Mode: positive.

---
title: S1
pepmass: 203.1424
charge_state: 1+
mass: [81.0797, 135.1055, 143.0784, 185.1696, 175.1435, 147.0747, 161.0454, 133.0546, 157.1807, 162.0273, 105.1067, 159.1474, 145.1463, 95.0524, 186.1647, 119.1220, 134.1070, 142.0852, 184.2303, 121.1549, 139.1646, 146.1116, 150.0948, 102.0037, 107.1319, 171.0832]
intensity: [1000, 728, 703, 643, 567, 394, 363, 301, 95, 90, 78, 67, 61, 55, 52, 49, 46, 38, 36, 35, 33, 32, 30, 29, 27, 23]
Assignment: Ion formula probably C14H19O+. This scan alone may not settle the call. Some main peaks are unassigned, so the spectrum may be mixed. RT = 607 s

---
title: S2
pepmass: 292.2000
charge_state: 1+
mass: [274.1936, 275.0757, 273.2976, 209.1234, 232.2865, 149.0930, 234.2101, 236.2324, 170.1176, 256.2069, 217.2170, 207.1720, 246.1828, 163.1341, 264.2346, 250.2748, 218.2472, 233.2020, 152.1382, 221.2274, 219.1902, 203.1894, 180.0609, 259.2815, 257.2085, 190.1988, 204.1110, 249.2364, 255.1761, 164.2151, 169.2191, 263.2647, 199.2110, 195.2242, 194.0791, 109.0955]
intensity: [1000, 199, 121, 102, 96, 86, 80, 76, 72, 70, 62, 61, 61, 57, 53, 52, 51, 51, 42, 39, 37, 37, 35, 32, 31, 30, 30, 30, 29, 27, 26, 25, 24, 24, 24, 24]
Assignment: Ion formula probably C16H26N3O2+. RT = 613 s

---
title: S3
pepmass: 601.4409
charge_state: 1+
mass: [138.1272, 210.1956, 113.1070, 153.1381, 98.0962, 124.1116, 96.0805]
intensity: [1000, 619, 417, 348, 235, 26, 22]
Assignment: Fragments with one fitting formula: 153.1381 C9H17N2+, 138.1272 C9H16N+, 113.1070 C6H13N2+, 98.0962 C6H12N+. No confident formula. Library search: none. RT = 630 s

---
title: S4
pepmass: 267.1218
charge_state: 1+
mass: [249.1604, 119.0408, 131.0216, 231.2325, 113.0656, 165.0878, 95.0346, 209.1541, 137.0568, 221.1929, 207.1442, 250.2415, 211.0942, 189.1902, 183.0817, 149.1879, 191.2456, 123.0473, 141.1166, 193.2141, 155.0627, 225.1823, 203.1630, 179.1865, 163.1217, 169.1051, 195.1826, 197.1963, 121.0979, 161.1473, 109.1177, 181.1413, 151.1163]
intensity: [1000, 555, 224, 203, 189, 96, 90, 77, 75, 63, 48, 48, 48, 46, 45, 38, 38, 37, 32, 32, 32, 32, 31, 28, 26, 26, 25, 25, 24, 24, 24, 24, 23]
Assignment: Ion formula probably C14H19O5+. This scan alone may not settle the call. Some main peaks are unassigned, so the spectrum may be mixed. RT = 608 s

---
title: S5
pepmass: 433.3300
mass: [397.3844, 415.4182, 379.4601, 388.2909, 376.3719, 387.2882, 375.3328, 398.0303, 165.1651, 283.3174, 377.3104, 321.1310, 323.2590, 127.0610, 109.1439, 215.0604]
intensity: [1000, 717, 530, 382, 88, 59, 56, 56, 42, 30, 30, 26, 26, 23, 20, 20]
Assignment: Ion formula C27H45O4+; adduct and structure open. This scan alone may not settle the call. Some main peaks are unassigned, so the spectrum may be mixed. RT = 609 s

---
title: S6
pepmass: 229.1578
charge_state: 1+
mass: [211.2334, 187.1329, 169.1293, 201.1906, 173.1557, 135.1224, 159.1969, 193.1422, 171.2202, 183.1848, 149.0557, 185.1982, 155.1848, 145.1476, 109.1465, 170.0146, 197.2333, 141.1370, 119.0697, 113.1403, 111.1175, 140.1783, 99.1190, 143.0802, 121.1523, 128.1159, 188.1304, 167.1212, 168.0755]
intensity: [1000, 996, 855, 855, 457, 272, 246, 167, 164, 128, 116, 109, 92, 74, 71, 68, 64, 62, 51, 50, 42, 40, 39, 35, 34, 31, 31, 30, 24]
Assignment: Ion formula C16H21O+; adduct and structure open. This scan alone may not settle the call. Some main peaks are unassigned, so the spectrum may be mixed. RT = 619 s

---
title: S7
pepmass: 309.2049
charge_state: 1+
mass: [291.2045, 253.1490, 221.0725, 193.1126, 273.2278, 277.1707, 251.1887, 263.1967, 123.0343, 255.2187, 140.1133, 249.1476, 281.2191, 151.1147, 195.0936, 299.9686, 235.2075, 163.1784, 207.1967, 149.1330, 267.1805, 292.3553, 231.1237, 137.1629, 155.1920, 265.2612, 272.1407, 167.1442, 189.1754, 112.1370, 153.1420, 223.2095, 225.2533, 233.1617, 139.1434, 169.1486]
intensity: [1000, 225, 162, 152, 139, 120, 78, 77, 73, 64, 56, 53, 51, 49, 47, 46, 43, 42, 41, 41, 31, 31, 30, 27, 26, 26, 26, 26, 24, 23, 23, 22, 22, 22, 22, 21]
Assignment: Ion formula probably C18H29O4+. This scan alone may not settle the call. Some main peaks are unassigned, so the spectrum may be mixed. RT = 613 s

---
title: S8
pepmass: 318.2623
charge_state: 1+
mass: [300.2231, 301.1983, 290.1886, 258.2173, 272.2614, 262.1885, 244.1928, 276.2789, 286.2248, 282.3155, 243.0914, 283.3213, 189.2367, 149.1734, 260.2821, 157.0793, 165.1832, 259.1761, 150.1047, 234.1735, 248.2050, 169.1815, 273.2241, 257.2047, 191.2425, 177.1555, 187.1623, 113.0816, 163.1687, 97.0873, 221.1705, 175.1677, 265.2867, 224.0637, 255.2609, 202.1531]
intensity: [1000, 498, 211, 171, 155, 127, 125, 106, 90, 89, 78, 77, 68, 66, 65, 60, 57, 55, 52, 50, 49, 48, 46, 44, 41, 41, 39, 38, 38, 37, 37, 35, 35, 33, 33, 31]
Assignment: Ion formula probably C17H36NO4+. This scan alone may not settle the call. Some main peaks are unassigned, so the spectrum may be mixed. RT = 622 s

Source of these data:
Sample origin: Homo sapiens
Instrument: LTQ Orbitrap Velos
Preparation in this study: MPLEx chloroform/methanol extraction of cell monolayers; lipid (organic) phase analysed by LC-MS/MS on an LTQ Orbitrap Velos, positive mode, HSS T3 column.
Time: 36 h
Treatment: mock infection
Method: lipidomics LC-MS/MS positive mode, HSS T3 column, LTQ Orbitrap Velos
Material: primary human airway epithelial cells
Project: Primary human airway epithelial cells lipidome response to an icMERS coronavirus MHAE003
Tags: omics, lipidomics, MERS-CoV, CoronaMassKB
